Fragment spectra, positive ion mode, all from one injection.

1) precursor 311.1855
111.044 = 4 / 153.055 = 8 C8H9O3+ / 181.050 = 6 C9H9O4+ / 191.107 = 3 / 209.118 = 100 C12H17O3+ / 237.112 = 76 C13H17O4+ loss of C4H10O / 255.123 = 14 C13H19O5+ loss of C4H8 / 293.175 = 6 C17H25O4+ loss of H2O / 311.186 = 5 C17H27O5+ (precursor)
ID: C17H27O5+; most likely C17H26O5 as [M+H]+. No structure assigned. Estimated probability 0.83. Observed at 4.5 min.

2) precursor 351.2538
79.055 = 27 C6H7+ / 81.070 = 28 C6H9+ / 91.055 = 20 C7H7+ / 93.070 = 52 C7H9+ / 95.085 = 29 C7H11+ / 105.070 = 45 C8H9+ / 107.086 = 45 C8H11+ / 119.086 = 41 C9H11+ / 121.101 = 47 C9H13+ / 131.086 = 21 C10H11+ / 133.101 = 58 C10H13+ / 135.117 = 50 C10H15+ / 147.117 = 50 C11H15+ / 149.133 = 27 C11H17+ / 157.101 = 21 C12H13+ / 159.117 = 21 C12H15+ / 161.133 = 40 C12H17+ / 175.149 = 25 C13H19+ / 185.133 = 20 C14H17+ / 241.195 = 42 C18H25+ / 259.206 = 100 C18H27O+ loss of C3H8O3 / 351.254 = 47 C21H35O4+ (precursor)
ID: C21H35O4+; most likely C21H34O4 as [M+H]+. No structure assigned. Estimated probability 0.92. Observed at 4.8 min.

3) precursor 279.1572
80.948 = 3 / 149.024 = 5 / 149.058 = 14 C7H10NaO2+ / 153.089 = 8 C7H14NaO2+ / 219.059 = 1 / 249.146 = 45 C13H22NaO3+ loss of CH2O / 279.157 = 100 C14H24NaO4+ (precursor)
ID: C14H24NaO4+; most likely C14H24O4 as [M+Na]+. No structure assigned. Estimated probability 0.85. Observed at 4.6 min.

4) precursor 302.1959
109.065 = 6 C7H9O+ / 135.080 = 8 C9H11O+ / 139.076 = 8 C8H11O2+ / 142.147 = 5 / 155.070 = 66 C8H11O3+ / 169.086 = 40 C9H13O3+ / 171.102 = 6 C9H15O3+ / 179.070 = 23 / 183.102 = 6 C10H15O3+ / 191.143 = 9 C13H19O+ / 197.081 = 39 / 211.097 = 75 / 229.106 = 20 / 267.159 = 100 C15H23O4+ loss of H2O + NH3
ID: C15H28NO5+; most likely C15H24O5 as [M+NH4]+. No structure assigned. Estimated probability 0.76. Observed at 4.8 min.

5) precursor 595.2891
79.054 = 6 C6H7+ / 81.070 = 17 C6H9+ / 93.070 = 9 C7H9+ / 95.086 = 19 C7H11+ / 107.086 = 7 C8H11+ / 109.101 = 9 C8H13+ / 121.101 = 9 C9H13+ / 135.117 = 3 / 149.133 = 6 C11H17+ / 335.258 = 100 C21H35O3+
ID: Likely the lipid LPI 18:3 (C27H47O12P, [M+H]+). Estimated probability 0.74. Observed at 4.6 min.

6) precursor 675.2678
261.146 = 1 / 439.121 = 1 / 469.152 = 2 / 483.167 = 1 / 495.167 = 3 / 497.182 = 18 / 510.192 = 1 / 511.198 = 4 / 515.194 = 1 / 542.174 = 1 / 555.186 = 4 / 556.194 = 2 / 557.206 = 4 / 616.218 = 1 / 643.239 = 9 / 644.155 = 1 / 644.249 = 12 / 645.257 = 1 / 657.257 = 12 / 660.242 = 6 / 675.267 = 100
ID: Neutral losses: H2O to 657.257, CH4O to 643.239. Formula candidates: C32H40FN4O11+ (97% of fragment height); C38H40N2NaO8+ (95% of fragment height). Top candidate: [M+H]+ of C32H39FN4O11. Assuming C32H40FN4O11+: peaks explained: 657.257 C32H38FN4O10+, 645.257 C31H38FN4O10+, 643.239 C31H36FN4O10+, 616.218 C31H35FNO11+, 542.174 C30H25FN3O6+. Observed at 4.6 min.

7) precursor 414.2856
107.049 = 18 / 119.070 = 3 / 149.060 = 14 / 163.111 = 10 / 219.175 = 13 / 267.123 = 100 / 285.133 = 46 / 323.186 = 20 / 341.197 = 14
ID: Composition C22H40NO6+; not identified further. Some main peaks are unassigned, so the spectrum may be mixed. Observed at 4.6 min.

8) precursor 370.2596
107.049 = 91 C7H7O+ / 117.055 = 4 C5H9O3+ / 149.060 = 59 C9H9O2+ / 163.112 = 4 C11H15O+ / 219.175 = 6 C15H23O+ / 223.097 = 100 / 241.107 = 78 C12H17O5+ / 254.006 = 3
ID: Composition C20H36NO5+; not identified further. Estimated probability 0.98. Observed at 4.7 min.

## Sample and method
Sample origin: Cucumis melo
Mass spectrometer: q-exactive
Run details: material: stem; treatment: untreated seeds (control); time: 45 days plant
Dataset: Bacterized plants 2 - control and 3610
MassIVE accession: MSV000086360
